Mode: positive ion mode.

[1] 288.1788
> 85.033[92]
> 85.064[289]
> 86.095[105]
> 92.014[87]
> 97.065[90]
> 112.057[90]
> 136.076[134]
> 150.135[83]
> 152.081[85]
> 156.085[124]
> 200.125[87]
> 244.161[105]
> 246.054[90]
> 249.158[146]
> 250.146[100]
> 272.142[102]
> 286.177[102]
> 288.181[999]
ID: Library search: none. No confident formula. Fragments with one fitting formula: 86.095 C5H12N+. Elutes at 210 s.

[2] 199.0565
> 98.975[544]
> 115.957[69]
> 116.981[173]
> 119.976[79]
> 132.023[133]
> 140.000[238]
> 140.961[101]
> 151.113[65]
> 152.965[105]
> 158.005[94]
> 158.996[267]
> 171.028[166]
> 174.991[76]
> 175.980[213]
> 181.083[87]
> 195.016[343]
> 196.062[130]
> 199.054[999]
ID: Composition C7H12NaO5+; not identified further. Another ion of the same compound would help confirm this. Some main peaks are unassigned, so the spectrum may be mixed. Elutes at 241 s.

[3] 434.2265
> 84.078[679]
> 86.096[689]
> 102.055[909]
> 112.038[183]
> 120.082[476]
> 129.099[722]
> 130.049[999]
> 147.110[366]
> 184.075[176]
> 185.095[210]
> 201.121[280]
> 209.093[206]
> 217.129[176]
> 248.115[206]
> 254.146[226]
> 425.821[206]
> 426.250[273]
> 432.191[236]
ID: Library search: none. No confident formula. Fragments with one fitting formula: 130.049 C5H8NO3+, 102.055 C4H8NO2+, 86.096 C5H12N+. Elutes at 236 s.

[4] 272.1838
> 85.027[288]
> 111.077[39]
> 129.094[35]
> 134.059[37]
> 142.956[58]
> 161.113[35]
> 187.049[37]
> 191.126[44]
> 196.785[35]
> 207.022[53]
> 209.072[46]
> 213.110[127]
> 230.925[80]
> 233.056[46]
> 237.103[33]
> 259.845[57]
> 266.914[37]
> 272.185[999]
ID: Composition C14H26NO4+; not identified further. A better scan would help confirm this. Elutes at 251 s.

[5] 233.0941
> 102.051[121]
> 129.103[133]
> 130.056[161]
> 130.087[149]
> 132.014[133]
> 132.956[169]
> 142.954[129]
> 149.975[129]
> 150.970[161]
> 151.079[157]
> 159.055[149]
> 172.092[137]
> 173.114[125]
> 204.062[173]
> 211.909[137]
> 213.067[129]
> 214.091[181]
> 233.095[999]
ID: Best ion formula, uncertain: C9H17N2O3S+. A better scan would help confirm this. Elutes at 212 s.

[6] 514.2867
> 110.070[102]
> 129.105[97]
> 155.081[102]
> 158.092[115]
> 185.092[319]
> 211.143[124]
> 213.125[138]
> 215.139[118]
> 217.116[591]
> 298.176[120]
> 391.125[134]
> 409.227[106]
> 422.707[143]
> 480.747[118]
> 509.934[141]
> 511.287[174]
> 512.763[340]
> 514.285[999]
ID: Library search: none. No confident formula. Elutes at 230 s.

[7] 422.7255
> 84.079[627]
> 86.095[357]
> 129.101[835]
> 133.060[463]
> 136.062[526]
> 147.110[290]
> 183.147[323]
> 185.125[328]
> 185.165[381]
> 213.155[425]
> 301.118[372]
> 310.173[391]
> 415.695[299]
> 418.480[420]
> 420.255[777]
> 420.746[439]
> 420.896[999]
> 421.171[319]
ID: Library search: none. No confident formula. Fragments with one fitting formula: 147.110 C6H15N2O2+, 86.095 C5H12N+, 84.079 C5H10N+. Elutes at 217 s.

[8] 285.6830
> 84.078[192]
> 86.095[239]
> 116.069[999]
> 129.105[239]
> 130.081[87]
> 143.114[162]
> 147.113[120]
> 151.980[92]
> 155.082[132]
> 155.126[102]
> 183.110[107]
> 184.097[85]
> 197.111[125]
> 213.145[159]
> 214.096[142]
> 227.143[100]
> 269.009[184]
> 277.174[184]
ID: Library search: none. No confident formula. Elutes at 219 s.

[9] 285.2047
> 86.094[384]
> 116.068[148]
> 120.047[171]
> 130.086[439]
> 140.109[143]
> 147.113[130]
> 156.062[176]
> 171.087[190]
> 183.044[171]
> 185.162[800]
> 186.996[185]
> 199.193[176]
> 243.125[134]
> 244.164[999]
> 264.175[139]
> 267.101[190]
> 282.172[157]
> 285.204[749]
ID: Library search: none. No confident formula. Elutes at 232 s.

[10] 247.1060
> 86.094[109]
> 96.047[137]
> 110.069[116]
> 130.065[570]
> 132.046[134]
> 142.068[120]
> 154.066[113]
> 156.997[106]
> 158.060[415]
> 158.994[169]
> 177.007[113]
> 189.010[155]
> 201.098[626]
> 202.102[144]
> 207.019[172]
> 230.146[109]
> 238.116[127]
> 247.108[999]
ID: Likely formula C13H14N2O3 ([M+H]+, ion C13H15N2O3+). Elutes at 192 s.

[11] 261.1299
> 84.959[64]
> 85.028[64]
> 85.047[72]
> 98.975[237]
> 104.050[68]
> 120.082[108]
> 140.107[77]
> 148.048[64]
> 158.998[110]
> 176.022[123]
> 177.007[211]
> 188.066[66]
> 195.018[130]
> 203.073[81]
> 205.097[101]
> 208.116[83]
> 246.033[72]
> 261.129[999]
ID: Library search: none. No confident formula. Elutes at 208 s.

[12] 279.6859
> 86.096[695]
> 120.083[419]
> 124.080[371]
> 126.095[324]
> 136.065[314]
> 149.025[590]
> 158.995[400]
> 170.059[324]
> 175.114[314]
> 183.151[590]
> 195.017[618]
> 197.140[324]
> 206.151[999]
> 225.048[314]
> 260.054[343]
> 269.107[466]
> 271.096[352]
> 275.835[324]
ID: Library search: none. No confident formula. Elutes at 218 s.

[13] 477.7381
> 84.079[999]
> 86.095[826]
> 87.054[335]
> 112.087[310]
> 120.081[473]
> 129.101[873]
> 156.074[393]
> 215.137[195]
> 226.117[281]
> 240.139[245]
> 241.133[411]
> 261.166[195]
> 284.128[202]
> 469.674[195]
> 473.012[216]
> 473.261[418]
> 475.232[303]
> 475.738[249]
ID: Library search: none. No confident formula. Fragments with one fitting formula: 87.054 C3H7N2O+, 86.095 C5H12N+, 84.079 C5H10N+. Elutes at 237 s.

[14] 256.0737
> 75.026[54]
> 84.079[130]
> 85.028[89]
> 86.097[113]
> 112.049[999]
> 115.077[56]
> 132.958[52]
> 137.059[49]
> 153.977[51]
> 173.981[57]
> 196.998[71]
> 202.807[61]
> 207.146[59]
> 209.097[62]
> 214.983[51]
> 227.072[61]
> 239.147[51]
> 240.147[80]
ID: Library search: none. Candidate ion formulas, none certain: C10H14N3O3S+ (score 0.84, explains 55%). If right, neutral C10H13N3O3S, [M+H]+. If C10H14N3O3S+: peaks explained: 196.998 C7H5N2O3S+, 137.059 C8H9O2+, 112.049 C4H6N3O+, 85.028 C4H5O2+, 84.079 C5H10N+, 75.026 C3H7S+. Elutes at 213 s.

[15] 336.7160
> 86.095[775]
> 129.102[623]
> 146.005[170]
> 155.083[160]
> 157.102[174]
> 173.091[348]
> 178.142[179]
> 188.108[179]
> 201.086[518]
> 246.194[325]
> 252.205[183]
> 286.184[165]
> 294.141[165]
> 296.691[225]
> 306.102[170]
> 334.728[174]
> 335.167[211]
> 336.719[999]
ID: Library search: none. No confident formula. Fragments with one fitting formula: 86.095 C5H12N+. Elutes at 231 s.

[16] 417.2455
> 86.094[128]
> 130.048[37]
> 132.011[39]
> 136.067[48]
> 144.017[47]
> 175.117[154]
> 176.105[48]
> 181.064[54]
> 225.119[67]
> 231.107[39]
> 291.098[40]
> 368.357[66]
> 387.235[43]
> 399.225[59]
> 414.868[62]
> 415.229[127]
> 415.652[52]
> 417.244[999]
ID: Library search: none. No confident formula. Neutral losses: CH2O to 387.235. Fragments with one fitting formula: 86.094 C5H12N+. Elutes at 198 s.

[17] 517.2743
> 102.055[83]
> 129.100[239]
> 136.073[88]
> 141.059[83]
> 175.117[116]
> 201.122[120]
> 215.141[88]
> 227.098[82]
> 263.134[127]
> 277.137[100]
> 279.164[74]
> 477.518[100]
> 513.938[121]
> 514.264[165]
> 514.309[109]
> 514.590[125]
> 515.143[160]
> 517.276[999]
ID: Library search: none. No confident formula. Fragments with one fitting formula: 102.055 C4H8NO2+. Elutes at 240 s.

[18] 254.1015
> 112.050[71]
> 119.049[137] [C8H7O+]
> 120.043[101] [C7H6NO+]
> 136.074[592] [C8H10NO+]
> 147.043[118] [C9H7O2+]
> 149.056[69]
> 165.057[135]
> 166.052[99]
> 167.029[77]
> 176.082[79]
> 179.035[79]
> 180.909[81]
> 182.084[126]
> 208.096[999] [C11H14NO3+ (loss of CH2O2)]
> 209.096[75]
> 223.779[71]
> 236.085[71]
> 254.104[221]
ID: Tentatively N-Lactoyl-tyrosine (N-Lac-Tyr), CC(O)C(=O)NC(Cc1ccc(O)cc1)C(=O)O or a related isomer (C12H15NO5, [M+H]+). Class: Carboxylic acids and derivatives. (p = 0.58). Elutes at 216 s.
Ranked candidates for C12H15NO5 [M+H]+: N-Lactoyl-tyrosine (N-Lac-Tyr), CC(O)C(=O)NC(Cc1ccc(O)cc1)C(=O)O: 0.33; none of these: 0.67

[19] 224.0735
> 76.021[35] [C2H6NS+]
> 86.987[60]
> 120.078[356] [C8H10N+]
> 122.017[45]
> 130.088[39]
> 132.079[61] [C9H10N+ (loss of C2H4O2S)]
> 132.967[35]
> 135.025[196] [C8H7S+ (loss of C3H7NO2)]
> 137.032[45]
> 141.069[35] [C11H9+ (loss of H5NO2S)]
> 150.107[43]
> 159.965[42]
> 178.069[146]
> 179.127[46]
> 180.105[41]
> 195.002[55]
> 196.086[46]
> 224.073[999] [C11H14NO2S+ (precursor)]
ID: Best ion formula, uncertain: C11H14NO2S+. (p = 0.59). Elutes at 238 s.
Ranked candidates for C11H13NO2S [M+H]+: 2-benzyl-1,3-thiazolidine-4-carboxylic acid, O=C(O)C1CSC(Cc2ccccc2)N1: 0.38; 2-(4-methylphenyl)-1,3-thiazolidine-4-carboxylic acid, Cc1ccc(C2NC(C(=O)O)CS2)cc1: 0.05; none of these: 0.57

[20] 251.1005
> 86.096[206]
> 88.038[190] [C3H6NO2+]
> 94.064[550] [C6H8N+]
> 120.044[150] [C7H6NO+]
> 130.041[91]
> 132.045[120]
> 133.065[93] [C9H9O+]
> 146.058[793] [C9H8NO+]
> 147.065[152] [C6H11O4+]
> 158.044[999] [C6H8NO4+ (loss of C6H7N)]
> 174.053[532] [C10H8NO2+ (loss of C2H7NO2)]
> 192.064[417] [C10H10NO3+ (loss of C2H5NO)]
> 214.266[147]
> 216.077[96]
> 227.975[91]
> 233.086[307]
> 234.090[128]
> 251.101[903] [C12H15N2O4+ (precursor)]
ID: Tentatively 2-acetamido-4-(2-aminophenyl)-4-oxobutanoic acid, CC(=O)NC(CC(=O)c1ccccc1N)C(=O)O or a related isomer (C12H14N2O4, [M+H]+). (p = 0.65). Elutes at 241 s.
Ranked candidates for C12H14N2O4 [M+H]+: 2-acetamido-4-(2-aminophenyl)-4-oxobutanoic acid, CC(=O)NC(CC(=O)c1ccccc1N)C(=O)O: 0.49; 2-acetamido-4-anilino-4-oxobutanoic acid, CC(=O)NC(CC(=O)Nc1ccccc1)C(=O)O: 0.17; none of these: 0.34

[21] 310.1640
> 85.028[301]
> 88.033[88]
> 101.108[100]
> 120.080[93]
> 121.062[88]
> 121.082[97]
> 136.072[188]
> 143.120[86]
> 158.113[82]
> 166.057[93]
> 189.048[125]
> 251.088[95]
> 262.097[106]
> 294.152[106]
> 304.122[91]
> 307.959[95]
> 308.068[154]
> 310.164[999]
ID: Best ion formula, uncertain: C16H24NO5+. A better scan would help confirm this. Elutes at 225 s.

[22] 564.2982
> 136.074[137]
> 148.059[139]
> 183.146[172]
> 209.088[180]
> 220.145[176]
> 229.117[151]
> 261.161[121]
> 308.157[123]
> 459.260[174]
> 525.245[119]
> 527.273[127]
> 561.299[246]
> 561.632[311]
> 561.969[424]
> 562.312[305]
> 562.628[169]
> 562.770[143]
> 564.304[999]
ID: Best ion formula, uncertain: C28H48NNaO7P+. A better scan would help confirm this. Elutes at 233 s.

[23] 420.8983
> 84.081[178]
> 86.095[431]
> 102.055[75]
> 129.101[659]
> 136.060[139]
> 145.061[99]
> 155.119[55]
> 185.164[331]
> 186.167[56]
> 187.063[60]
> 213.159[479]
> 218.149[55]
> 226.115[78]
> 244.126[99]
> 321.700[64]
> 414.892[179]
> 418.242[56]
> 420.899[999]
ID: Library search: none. No confident formula. Fragments with one fitting formula: 102.055 C4H8NO2+, 86.095 C5H12N+, 84.081 C5H10N+. Elutes at 215 s.

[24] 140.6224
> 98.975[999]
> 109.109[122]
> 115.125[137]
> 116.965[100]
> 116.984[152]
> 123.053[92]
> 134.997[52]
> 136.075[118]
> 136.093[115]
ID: Reads as inorganic or metal-containing ion. (p = 0.80). Elutes at 242 s.

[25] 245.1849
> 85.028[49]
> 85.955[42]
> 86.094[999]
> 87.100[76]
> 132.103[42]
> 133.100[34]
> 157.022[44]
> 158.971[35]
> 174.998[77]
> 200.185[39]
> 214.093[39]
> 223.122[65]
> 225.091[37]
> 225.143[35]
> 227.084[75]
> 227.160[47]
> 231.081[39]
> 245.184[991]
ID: Likely formula C12H24N2O3 ([M+H]+, ion C12H25N2O3+). Some main peaks are unassigned, so the spectrum may be mixed. Elutes at 232 s.

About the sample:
Organism: Mus musculus
MS platform: maXis
Health: autism spectrum disorder model
Project: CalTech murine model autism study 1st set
